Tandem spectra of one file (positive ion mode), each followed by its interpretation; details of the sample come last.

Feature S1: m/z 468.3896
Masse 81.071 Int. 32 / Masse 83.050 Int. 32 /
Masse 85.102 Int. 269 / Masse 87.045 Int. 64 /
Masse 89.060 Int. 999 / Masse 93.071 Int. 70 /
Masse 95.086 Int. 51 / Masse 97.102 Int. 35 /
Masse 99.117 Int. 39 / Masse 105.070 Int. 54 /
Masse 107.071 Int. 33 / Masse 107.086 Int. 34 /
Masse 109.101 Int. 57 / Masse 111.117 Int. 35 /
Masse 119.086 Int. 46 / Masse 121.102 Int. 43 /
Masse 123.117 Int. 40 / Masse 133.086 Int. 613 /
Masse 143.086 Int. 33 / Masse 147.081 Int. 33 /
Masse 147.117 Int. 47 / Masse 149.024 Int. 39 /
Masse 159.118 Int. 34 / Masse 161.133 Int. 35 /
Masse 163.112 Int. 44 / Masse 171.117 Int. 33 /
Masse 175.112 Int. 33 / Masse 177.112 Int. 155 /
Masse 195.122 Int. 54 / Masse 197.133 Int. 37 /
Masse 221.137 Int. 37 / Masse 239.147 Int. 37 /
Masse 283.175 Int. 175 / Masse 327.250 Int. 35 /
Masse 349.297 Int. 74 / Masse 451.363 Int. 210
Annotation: C24H54NO7+; most likely C24H50O7 as [M+NH4]+. No structure assigned. It comes off at 10.7 min.
Candidates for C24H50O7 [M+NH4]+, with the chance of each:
- Hexaethylene glycol monododecyl ether, CCCCCCCCCCCCOCCOCCOCCOCCOCCOCCO (38%)
- CCCCCCCCCCC(C)OCCOCCOCCOCCOCCOCCO (in silico) (5%)
- none of these (57%)
Fragment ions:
- 349.297 = C19H41O5+
- 163.112 = C11H15O+
- 147.117 = C11H15+
- 123.117 = C9H15+
- 121.102 = C9H13+
- 119.086 = C9H11+
- 109.101 = C8H13+
- 105.070 = C8H9+
- 95.086 = C7H11+
- 93.071 = C7H9+
- 87.045 = C4H7O2+
- 85.102 = C6H13+

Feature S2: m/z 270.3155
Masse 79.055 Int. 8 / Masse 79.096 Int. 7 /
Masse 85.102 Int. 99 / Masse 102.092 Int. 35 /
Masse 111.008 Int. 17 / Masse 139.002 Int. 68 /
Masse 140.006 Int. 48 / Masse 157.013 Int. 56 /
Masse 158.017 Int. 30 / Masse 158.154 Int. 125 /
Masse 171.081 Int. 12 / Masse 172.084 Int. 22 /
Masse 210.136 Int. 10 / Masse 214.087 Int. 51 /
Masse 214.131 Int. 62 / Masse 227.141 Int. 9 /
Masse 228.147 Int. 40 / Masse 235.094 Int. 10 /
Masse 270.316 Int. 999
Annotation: Ion formula C18H40N+; adduct and structure open. It comes off at 10.8 min.

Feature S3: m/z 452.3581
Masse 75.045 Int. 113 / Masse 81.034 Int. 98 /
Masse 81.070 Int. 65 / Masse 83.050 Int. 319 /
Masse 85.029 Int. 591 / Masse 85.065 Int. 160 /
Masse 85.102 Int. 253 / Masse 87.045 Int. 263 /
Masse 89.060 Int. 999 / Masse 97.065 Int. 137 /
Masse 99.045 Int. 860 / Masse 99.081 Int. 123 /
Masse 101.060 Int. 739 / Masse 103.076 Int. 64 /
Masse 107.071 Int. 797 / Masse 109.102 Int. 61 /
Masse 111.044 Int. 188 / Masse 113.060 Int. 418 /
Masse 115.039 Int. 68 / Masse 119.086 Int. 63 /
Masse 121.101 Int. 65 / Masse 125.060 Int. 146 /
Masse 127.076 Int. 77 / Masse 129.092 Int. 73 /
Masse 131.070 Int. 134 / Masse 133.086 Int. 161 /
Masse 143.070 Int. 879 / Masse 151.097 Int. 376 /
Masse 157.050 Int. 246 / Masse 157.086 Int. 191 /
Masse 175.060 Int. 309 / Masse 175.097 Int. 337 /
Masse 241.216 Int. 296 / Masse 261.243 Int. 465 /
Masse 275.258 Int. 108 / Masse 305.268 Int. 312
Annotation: C23H50NO7+; most likely C23H46O7 as [M+NH4]+. No structure assigned. It comes off at 10.8 min.
Fragment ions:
- 275.258 = C16H35O3+
- 261.243 = C15H33O3+
- 241.216 = C15H29O2+
- 175.097 = C8H15O4+
- 175.060 = C7H11O5+
- 157.086 = C8H13O3+
- 157.050 = C7H9O4+
- 151.097 = C6H15O4+
- 143.070 = C7H11O3+
- 133.086 = C6H13O3+
- 131.070 = C6H11O3+
- 129.092 = C7H13O2+
- 127.076 = C7H11O2+
- 125.060 = C7H9O2+
- 121.101 = C9H13+
- 119.086 = C9H11+
- 115.039 = C5H7O3+
- 113.060 = C6H9O2+
- 111.044 = C6H7O2+
- 109.102 = C8H13+
- 107.071 = C4H11O3+
- 103.076 = C5H11O2+
- 101.060 = C5H9O2+
- 99.081 = C6H11O+
- 99.045 = C5H7O2+
- 97.065 = C6H9O+
- 89.060 = C4H9O2+
- 87.045 = C4H7O2+
- 85.102 = C6H13+
- 85.065 = C5H9O+
- 85.029 = C4H5O2+
- 83.050 = C5H7O+
- 81.070 = C6H9+
- 81.034 = C5H5O+
- 75.045 = C3H7O2+

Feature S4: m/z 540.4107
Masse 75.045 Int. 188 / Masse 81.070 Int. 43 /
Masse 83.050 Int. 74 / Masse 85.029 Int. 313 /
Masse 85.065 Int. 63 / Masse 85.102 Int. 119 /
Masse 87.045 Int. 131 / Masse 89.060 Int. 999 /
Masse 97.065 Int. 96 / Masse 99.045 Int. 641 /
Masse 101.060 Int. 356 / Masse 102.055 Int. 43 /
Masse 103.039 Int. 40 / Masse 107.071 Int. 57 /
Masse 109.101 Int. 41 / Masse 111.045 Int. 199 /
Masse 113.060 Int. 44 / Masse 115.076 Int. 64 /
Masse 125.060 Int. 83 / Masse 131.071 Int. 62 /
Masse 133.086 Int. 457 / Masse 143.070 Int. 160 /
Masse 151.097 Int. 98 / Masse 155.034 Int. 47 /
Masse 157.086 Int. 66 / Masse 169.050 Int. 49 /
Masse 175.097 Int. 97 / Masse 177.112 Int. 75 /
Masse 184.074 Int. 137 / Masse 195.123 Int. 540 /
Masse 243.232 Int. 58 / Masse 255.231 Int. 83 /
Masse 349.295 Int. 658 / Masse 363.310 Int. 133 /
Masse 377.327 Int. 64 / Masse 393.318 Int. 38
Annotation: C27H58NO9+; most likely C27H54O9 as [M+NH4]+. No structure assigned. It comes off at 10.8 min.
Fragment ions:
- 377.327 = C21H45O5+
- 349.295 = C19H41O5+
- 195.123 = C8H19O5+
- 184.074 = C9H12O4+•
- 177.112 = C8H17O4+
- 175.097 = C8H15O4+
- 169.050 = C8H9O4+
- 157.086 = C8H13O3+
- 155.034 = C7H7O4+
- 151.097 = C6H15O4+
- 143.070 = C7H11O3+
- 133.086 = C6H13O3+
- 131.071 = C6H11O3+
- 125.060 = C7H9O2+
- 115.076 = C6H11O2+
- 113.060 = C6H9O2+
- 111.045 = C6H7O2+
- 109.101 = C8H13+
- 107.071 = C4H11O3+
- 103.039 = C4H7O3+
- 101.060 = C5H9O2+
- 99.045 = C5H7O2+
- 97.065 = C6H9O+
- 89.060 = C4H9O2+
- 87.045 = C4H7O2+
- 85.102 = C6H13+
- 85.065 = C5H9O+
- 85.029 = C4H5O2+
- 83.050 = C5H7O+
- 81.070 = C6H9+
- 75.045 = C3H7O2+

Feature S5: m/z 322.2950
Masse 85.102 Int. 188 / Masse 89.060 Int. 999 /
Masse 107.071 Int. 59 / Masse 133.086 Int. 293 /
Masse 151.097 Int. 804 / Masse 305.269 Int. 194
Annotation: Tentatively 2-[2-(2-undecoxyethoxy)ethoxy]ethanol, CCCCCCCCCCCOCCOCCOCCO or a related isomer (C17H36O4, [M+NH4]+). It comes off at 10.8 min.
Candidates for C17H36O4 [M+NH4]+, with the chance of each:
- 2-[2-(2-undecoxyethoxy)ethoxy]ethanol, CCCCCCCCCCCOCCOCCOCCO (69%)
- 2-[2-[2-(9-methyldecoxy)ethoxy]ethoxy]ethanol, CC(C)CCCCCCCCOCCOCCOCCO (7%)
- none of these (24%)
Fragment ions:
- 305.269 = C17H37O4+
- 151.097 = C6H15O4+
- 107.071 = C4H11O3+
- 85.102 = C6H13+

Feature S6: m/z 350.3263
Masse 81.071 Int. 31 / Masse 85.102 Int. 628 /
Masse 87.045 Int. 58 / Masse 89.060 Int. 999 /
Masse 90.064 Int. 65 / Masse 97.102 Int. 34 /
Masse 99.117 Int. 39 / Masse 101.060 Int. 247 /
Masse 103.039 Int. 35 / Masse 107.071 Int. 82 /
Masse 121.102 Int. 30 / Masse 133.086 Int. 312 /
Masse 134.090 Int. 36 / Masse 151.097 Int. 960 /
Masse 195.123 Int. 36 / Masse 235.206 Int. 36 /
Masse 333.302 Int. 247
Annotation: Tentatively 2-[2-(2-tridecoxyethoxy)ethoxy]ethanol, CCCCCCCCCCCCCOCCOCCOCCO or a related isomer (C19H40O4, [M+NH4]+). It comes off at 10.8 min.
Candidates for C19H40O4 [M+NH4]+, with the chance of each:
- 2-[2-(2-tridecoxyethoxy)ethoxy]ethanol, CCCCCCCCCCCCCOCCOCCOCCO (55%)
- none of these (45%)
Fragment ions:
- 333.302 = C19H41O4+
- 151.097 = C6H15O4+
- 107.071 = C4H11O3+
- 101.060 = C5H9O2+
- 87.045 = C4H7O2+
- 85.102 = C6H13+

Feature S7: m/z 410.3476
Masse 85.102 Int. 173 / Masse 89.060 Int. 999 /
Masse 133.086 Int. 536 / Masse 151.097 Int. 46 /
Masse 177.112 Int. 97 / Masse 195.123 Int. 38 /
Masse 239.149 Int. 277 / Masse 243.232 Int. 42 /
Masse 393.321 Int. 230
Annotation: Tentatively 2-[2-[2-[2-(2-undecoxyethoxy)ethoxy]ethoxy]ethoxy]ethanol, CCCCCCCCCCCOCCOCCOCCOCCOCCO or a related isomer (C21H44O6, [M+NH4]+). It comes off at 10.8 min.
Candidates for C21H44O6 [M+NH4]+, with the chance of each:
- 2-[2-[2-[2-(2-undecoxyethoxy)ethoxy]ethoxy]ethoxy]ethanol, CCCCCCCCCCCOCCOCCOCCOCCOCCO (66%)
- CC(C)CCCCCCCCOCCOCCOCCOCCOCCO (5%)
- none of these (29%)
Fragment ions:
- 393.321 = C21H45O6+
- 239.149 = C10H23O6+
- 151.097 = C6H15O4+
- 85.102 = C6H13+

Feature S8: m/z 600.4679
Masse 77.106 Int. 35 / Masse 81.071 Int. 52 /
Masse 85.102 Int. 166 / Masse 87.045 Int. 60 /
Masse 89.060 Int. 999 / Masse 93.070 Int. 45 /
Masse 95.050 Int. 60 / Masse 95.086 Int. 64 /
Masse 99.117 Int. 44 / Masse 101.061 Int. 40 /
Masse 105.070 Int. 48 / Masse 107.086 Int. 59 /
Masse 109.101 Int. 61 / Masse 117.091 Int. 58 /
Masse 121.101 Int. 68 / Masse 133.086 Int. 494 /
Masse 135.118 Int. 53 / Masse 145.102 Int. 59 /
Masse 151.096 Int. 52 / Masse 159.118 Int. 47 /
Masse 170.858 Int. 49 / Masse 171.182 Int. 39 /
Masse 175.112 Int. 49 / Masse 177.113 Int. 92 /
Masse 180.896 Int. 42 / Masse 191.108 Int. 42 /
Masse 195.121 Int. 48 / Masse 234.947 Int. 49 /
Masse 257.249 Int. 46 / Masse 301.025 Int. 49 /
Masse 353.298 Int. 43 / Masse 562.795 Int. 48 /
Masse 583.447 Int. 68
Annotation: Likely Polidocanol, CCCCCCCCCCCCOCCOCCOCCOCCOCCOCCOCCOCCOCCO or a close isomer (C30H62O10, [M+NH4]+). It comes off at 10.8 min.
Candidates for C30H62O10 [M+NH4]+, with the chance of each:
- Polidocanol, CCCCCCCCCCCCOCCOCCOCCOCCOCCOCCOCCOCCOCCO (27%)
- none of these (73%)
Fragment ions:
- 257.249 = C16H33O2+
- 191.108 = C12H15O2+
- 177.113 = C8H17O4+
- 175.112 = C12H15O+
- 159.118 = C12H15+
- 151.096 = C6H15O4+
- 145.102 = C11H13+
- 135.118 = C10H15+
- 133.086 = C6H13O3+
- 121.101 = C9H13+
- 117.091 = C6H13O2+
- 109.101 = C8H13+
- 107.086 = C8H11+
- 105.070 = C8H9+
- 101.061 = C5H9O2+
- 99.117 = C7H15+
- 95.086 = C7H11+
- 95.050 = C6H7O+
- 93.070 = C7H9+
- 89.060 = C4H9O2+
- 87.045 = C4H7O2+
- 85.102 = C6H13+
- 81.071 = C6H9+

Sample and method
Source given for the study: environmental samples
Instrument: Q Exactive
Preparation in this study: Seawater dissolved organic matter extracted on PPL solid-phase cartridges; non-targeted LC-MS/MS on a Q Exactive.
Run details: setting: California Current Ecosystem, summer 2019; extract: PPL solid-phase extraction; material: seawater dissolved organic matter, PPL extract
Title: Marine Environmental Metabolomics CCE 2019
